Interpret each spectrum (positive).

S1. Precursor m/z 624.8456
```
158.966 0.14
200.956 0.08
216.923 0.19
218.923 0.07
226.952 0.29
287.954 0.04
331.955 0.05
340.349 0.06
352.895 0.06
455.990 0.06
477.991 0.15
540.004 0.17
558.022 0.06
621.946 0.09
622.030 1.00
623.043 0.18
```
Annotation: Reads as inorganic or metal-containing ion. This scan alone may not settle the call. It comes off at 580 s.

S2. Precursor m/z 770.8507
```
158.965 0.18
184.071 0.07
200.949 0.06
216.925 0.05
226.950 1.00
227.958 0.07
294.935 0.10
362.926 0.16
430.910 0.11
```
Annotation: Reads as salt cluster ion (C11H7O18F6Na10+). This scan alone may not settle the call. It comes off at 578 s.

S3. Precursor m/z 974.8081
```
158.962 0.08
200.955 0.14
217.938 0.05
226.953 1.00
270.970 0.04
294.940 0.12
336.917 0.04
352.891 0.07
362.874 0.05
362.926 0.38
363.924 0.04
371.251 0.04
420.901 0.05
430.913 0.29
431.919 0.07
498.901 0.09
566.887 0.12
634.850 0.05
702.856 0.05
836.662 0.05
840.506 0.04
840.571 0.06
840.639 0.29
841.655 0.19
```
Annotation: Reads as salt cluster ion (C14H14O28Na15+). It comes off at 587 s.

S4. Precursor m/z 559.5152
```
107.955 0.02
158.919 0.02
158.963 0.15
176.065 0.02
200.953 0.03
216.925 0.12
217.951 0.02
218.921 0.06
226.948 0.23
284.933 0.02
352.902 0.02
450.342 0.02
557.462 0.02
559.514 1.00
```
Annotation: Reads as inorganic or metal-containing ion. It comes off at 591 s.

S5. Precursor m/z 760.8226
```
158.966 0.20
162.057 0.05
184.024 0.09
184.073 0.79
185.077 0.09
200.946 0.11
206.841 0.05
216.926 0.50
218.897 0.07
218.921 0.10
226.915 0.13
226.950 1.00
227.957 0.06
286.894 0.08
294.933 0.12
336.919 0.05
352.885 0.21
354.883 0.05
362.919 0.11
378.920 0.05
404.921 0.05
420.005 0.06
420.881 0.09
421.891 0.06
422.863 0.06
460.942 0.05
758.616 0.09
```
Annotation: Reads as salt cluster ion (C10H10O20ClNa12+). This scan alone may not settle the call. It comes off at 577 s.

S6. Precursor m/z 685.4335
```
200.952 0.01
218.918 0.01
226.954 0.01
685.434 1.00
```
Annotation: The ion is C42H63NaO4P+. Another ion of the same compound would help confirm this. It comes off at 588 s.

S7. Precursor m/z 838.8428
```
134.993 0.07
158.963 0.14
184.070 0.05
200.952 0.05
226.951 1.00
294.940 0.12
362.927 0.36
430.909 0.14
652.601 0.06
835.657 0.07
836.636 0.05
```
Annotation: Reads as salt cluster ion (C12H8O20F6Na11+). It comes off at 581 s.

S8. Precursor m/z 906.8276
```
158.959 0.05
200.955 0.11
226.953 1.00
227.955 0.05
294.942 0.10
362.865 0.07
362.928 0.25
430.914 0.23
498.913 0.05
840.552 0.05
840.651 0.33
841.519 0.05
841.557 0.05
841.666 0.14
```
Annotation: Reads as salt cluster ion (C13H13O26Na14+). This scan alone may not settle the call. It comes off at 584 s.

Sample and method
Source given for the study: animalia
MS platform: maXis
Preparation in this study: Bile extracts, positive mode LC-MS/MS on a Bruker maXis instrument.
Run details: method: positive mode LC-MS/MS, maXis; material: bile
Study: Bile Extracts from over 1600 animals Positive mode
